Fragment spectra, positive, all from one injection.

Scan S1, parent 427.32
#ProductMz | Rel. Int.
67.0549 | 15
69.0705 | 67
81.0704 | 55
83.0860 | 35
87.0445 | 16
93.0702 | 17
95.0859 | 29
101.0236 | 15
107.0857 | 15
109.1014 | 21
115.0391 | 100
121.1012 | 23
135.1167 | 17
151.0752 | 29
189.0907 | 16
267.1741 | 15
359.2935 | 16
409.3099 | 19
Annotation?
Fragments with one fitting formula: 151.0752 C9H11O2+, 135.1167 C10H15+, 115.0391 C5H7O3+, 109.1014 C8H13+, 107.0857 C8H11+, 101.0236 C4H5O3+. No formula scored well. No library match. Elutes at 58.1 min.

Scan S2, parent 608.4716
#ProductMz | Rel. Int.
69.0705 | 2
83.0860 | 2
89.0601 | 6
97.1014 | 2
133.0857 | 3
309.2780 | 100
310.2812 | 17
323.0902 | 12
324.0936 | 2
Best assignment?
No formula scored well. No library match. Elutes at 58.1 min.

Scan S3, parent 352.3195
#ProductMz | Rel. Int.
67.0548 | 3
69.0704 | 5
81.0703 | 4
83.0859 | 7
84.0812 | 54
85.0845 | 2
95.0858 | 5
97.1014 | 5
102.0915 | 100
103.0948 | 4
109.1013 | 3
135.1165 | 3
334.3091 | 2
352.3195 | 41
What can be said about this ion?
Fragments with one fitting formula: 102.0915 C5H12NO+, 97.1014 C7H13+. No formula scored well. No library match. Elutes at 58.1 min.

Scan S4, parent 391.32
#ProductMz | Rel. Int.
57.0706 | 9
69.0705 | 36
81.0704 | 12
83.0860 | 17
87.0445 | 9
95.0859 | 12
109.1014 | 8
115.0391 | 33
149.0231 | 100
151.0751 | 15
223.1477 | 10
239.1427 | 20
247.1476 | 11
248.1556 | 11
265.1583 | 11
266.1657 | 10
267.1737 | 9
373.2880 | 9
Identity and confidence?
Fragments with one fitting formula: 151.0751 C9H11O2+, 115.0391 C5H7O3+, 109.1014 C8H13+. No formula scored well. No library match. Elutes at 58.1 min.

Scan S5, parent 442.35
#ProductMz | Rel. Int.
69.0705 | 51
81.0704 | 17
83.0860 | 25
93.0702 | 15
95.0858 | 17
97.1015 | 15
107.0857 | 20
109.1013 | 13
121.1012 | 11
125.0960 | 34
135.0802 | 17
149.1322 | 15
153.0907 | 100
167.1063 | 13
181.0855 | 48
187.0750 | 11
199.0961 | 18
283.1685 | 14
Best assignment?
Fragments with one fitting formula: 153.0907 C9H13O2+, 149.1322 C11H17+, 135.0802 C9H11O+, 125.0960 C8H13O+, 109.1013 C8H13+, 107.0857 C8H11+, 97.1015 C7H13+, 95.0858 C7H11+, 93.0702 C7H9+. No formula scored well. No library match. Elutes at 58.1 min.

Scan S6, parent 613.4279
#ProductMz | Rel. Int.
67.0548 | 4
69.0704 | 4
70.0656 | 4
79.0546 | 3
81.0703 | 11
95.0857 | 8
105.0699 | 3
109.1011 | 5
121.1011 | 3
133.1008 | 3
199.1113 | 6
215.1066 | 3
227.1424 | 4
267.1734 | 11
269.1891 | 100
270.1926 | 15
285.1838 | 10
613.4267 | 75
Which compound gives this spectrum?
Fragments with one fitting formula: 109.1011 C8H13+, 95.0857 C7H11+. No formula scored well. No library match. Elutes at 58.1 min.

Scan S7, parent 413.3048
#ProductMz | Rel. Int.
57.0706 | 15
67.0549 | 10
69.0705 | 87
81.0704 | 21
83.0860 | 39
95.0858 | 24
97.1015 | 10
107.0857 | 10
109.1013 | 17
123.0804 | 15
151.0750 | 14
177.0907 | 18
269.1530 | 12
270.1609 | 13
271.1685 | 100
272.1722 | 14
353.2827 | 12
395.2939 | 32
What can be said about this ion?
Fragments with one fitting formula: 151.0750 C9H11O2+, 123.0804 C8H11O+, 109.1013 C8H13+, 107.0857 C8H11+, 97.1015 C7H13+, 95.0858 C7H11+. No formula scored well. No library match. Elutes at 58.1 min.

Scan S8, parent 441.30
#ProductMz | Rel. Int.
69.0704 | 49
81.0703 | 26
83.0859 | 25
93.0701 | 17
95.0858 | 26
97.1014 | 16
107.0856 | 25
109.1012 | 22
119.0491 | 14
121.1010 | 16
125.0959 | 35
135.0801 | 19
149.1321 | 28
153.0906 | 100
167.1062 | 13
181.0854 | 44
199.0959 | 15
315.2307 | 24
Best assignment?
Fragments with one fitting formula: 149.1321 C11H17+, 135.0801 C9H11O+, 125.0959 C8H13O+, 109.1012 C8H13+, 107.0856 C8H11+, 97.1014 C7H13+, 95.0858 C7H11+, 93.0701 C7H9+. No formula scored well. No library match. Elutes at 58.1 min.

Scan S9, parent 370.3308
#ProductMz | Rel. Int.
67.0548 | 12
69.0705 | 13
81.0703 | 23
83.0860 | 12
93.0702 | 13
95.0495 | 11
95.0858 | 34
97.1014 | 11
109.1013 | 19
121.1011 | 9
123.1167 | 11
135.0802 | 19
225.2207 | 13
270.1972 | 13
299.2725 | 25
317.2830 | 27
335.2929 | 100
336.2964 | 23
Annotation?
Fragments with one fitting formula: 135.0802 C9H11O+, 123.1167 C9H15+, 109.1013 C8H13+, 97.1014 C7H13+, 95.0858 C7H11+, 95.0495 C6H7O+, 93.0702 C7H9+. No formula scored well. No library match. Elutes at 58.2 min.

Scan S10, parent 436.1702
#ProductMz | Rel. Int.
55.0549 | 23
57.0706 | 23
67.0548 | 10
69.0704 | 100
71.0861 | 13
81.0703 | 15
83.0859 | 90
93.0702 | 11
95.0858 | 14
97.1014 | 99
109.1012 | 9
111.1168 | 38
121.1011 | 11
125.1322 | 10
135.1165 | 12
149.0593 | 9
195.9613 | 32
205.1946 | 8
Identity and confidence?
Fragments with one fitting formula: 135.1165 C10H15+, 125.1322 C9H17+, 111.1168 C8H15+, 109.1012 C8H13+, 97.1014 C7H13+, 95.0858 C7H11+, 93.0702 C7H9+. No formula scored well. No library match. Elutes at 58.2 min.

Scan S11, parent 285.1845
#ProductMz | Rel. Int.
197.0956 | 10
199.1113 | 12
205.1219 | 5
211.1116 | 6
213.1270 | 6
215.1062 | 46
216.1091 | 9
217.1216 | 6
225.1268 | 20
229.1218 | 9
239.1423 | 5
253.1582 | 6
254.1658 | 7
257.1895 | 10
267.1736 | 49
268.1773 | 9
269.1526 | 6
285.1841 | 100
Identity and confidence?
No formula scored well. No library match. Elutes at 58.2 min.

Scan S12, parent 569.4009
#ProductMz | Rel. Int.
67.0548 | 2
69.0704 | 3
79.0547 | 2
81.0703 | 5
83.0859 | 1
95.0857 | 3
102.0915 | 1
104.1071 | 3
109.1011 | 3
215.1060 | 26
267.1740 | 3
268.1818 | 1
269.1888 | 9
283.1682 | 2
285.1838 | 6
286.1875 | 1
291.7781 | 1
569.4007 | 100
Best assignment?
Fragments with one fitting formula: 109.1011 C8H13+, 104.1071 C5H14NO+, 95.0857 C7H11+. No formula scored well. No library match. Elutes at 58.2 min.

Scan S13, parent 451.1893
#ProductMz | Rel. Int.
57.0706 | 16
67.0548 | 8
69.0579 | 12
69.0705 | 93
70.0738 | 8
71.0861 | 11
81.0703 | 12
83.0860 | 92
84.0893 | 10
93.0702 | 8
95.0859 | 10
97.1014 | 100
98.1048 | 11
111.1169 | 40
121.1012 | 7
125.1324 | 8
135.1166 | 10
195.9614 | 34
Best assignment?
Fragments with one fitting formula: 135.1166 C10H15+, 125.1324 C9H17+, 111.1169 C8H15+, 97.1014 C7H13+, 95.0859 C7H11+, 93.0702 C7H9+. No formula scored well. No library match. Elutes at 58.2 min.

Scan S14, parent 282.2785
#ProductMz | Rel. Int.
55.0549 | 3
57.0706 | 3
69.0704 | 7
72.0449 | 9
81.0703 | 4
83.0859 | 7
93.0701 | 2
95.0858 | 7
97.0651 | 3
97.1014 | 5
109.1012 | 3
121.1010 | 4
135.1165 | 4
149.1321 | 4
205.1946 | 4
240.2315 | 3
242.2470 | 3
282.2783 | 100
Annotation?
Fragments with one fitting formula: 109.1012 C8H13+, 97.1014 C7H13+, 97.0651 C6H9O+, 95.0858 C7H11+. No formula scored well. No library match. Elutes at 58.2 min.

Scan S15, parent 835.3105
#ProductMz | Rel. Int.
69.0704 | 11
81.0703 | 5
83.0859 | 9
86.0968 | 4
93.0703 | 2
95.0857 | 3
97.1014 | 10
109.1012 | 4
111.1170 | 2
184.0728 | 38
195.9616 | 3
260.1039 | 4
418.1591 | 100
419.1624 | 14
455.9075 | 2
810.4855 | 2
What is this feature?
Possibly a dimer of the ion at 418.1591. Fragments with one fitting formula: 97.1014 C7H13+, 83.0859 C6H11+. No formula scored well. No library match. Elutes at 58.2 min.

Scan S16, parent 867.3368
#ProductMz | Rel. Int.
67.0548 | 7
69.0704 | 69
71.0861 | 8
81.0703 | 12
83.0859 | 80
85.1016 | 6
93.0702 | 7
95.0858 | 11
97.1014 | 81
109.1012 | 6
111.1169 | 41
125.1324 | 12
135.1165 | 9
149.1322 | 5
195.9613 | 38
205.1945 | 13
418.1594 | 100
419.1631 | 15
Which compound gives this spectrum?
Fragments with one fitting formula: 149.1322 C11H17+, 135.1165 C10H15+, 125.1324 C9H17+, 111.1169 C8H15+, 109.1012 C8H13+, 97.1014 C7H13+, 95.0858 C7H11+, 93.0702 C7H9+. No formula scored well. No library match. Elutes at 58.2 min.

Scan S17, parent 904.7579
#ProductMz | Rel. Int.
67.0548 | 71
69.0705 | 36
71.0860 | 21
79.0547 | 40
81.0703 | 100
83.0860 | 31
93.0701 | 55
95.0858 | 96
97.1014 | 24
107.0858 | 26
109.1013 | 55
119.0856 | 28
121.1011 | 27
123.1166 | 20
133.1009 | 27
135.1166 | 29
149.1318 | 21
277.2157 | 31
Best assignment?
Fragments with one fitting formula: 149.1318 C11H17+, 135.1166 C10H15+, 133.1009 C10H13+, 123.1166 C9H15+, 119.0856 C9H11+, 109.1013 C8H13+, 107.0858 C8H11+, 97.1014 C7H13+, 95.0858 C7H11+, 93.0701 C7H9+. No formula scored well. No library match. Elutes at 58.2 min.

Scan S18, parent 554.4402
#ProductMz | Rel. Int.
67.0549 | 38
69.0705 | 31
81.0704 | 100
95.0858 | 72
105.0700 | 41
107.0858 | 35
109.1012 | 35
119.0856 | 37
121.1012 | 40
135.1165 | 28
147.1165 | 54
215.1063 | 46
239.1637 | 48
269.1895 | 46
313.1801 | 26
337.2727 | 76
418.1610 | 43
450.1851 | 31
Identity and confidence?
Fragments with one fitting formula: 147.1165 C11H15+, 135.1165 C10H15+, 119.0856 C9H11+, 109.1012 C8H13+, 107.0858 C8H11+, 105.0700 C8H9+, 95.0858 C7H11+. No formula scored well. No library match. Elutes at 58.3 min.

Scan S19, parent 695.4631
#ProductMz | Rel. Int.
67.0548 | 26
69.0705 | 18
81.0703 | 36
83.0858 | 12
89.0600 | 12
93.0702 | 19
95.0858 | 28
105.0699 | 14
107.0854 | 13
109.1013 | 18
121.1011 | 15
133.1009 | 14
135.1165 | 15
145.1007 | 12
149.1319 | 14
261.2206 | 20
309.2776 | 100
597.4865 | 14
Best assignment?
Fragments with one fitting formula: 149.1319 C11H17+, 145.1007 C11H13+, 135.1165 C10H15+, 133.1009 C10H13+, 109.1013 C8H13+, 107.0854 C8H11+, 105.0699 C8H9+, 95.0858 C7H11+, 93.0702 C7H9+, 89.0600 C4H9O2+, 83.0858 C6H11+. No formula scored well. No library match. Elutes at 58.3 min.

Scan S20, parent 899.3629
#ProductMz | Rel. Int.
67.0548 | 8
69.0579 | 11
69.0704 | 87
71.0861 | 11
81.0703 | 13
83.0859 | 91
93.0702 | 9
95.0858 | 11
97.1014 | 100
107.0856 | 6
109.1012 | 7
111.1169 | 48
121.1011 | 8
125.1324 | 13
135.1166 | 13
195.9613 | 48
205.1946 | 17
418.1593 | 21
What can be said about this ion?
Fragments with one fitting formula: 135.1166 C10H15+, 125.1324 C9H17+, 111.1169 C8H15+, 109.1012 C8H13+, 107.0856 C8H11+, 97.1014 C7H13+, 95.0858 C7H11+, 93.0702 C7H9+. No formula scored well. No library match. Elutes at 58.3 min.

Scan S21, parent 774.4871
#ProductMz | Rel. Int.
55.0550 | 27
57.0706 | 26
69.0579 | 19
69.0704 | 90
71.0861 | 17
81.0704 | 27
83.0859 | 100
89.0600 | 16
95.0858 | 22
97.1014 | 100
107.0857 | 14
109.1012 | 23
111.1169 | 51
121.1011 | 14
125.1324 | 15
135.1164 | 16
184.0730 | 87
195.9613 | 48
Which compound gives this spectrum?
Fragments with one fitting formula: 135.1164 C10H15+, 125.1324 C9H17+, 111.1169 C8H15+, 109.1012 C8H13+, 107.0857 C8H11+, 97.1014 C7H13+, 95.0858 C7H11+, 89.0600 C4H9O2+. Commonly read as 89.0600 (polyethylene glycol unit), though other structures fit. No formula scored well. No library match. Elutes at 58.3 min.

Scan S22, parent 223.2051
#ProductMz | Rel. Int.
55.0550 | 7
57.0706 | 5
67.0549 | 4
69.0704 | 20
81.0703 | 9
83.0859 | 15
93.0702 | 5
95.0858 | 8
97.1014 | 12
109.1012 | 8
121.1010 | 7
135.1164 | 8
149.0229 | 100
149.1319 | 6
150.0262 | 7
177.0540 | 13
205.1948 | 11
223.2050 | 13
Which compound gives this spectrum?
Fragments with one fitting formula: 149.1319 C11H17+, 135.1164 C10H15+, 109.1012 C8H13+, 97.1014 C7H13+, 95.0858 C7H11+, 93.0702 C7H9+. No formula scored well. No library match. Elutes at 58.3 min.

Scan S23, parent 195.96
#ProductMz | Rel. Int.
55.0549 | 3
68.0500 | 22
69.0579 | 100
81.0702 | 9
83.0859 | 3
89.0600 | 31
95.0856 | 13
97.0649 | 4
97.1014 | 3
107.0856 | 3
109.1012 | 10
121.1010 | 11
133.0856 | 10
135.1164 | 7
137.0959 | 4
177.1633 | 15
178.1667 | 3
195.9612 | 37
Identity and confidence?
No formula scored well. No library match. Elutes at 58.3 min.

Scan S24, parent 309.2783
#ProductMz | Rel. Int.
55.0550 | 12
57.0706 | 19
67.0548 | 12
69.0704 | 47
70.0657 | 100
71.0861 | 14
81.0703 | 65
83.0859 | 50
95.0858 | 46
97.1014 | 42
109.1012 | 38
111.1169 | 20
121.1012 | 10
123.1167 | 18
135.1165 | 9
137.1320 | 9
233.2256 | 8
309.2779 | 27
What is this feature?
Fragments with one fitting formula: 137.1320 C10H17+, 135.1165 C10H15+, 123.1167 C9H15+, 111.1169 C8H15+, 109.1012 C8H13+, 97.1014 C7H13+, 95.0858 C7H11+. No formula scored well. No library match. Elutes at 58.3 min.

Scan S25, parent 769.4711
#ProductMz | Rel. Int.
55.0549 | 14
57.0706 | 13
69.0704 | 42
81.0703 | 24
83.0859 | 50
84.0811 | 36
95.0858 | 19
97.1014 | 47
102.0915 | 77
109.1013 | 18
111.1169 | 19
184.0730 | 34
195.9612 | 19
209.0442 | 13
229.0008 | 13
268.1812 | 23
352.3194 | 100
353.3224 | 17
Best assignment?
Fragments with one fitting formula: 111.1169 C8H15+, 109.1013 C8H13+, 102.0915 C5H12NO+, 97.1014 C7H13+, 95.0858 C7H11+, 84.0811 C5H10N+. Commonly read as 84.0811 (lysine or pipecolate immonium), though other structures fit. No formula scored well. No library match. Elutes at 58.3 min.

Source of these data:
Organism or sample type: Aspergillus wentii
MS platform: Q Exactive
Study: FAC-MS A terreus
